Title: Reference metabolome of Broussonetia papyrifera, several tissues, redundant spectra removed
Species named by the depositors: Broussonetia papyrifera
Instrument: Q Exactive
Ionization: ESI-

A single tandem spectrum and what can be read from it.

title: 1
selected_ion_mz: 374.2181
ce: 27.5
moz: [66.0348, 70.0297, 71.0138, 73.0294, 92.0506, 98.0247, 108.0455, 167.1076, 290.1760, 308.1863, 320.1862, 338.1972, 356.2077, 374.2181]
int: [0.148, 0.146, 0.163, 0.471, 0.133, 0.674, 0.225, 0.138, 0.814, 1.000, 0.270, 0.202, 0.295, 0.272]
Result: Best ion formula, uncertain: C18H32NO7-.
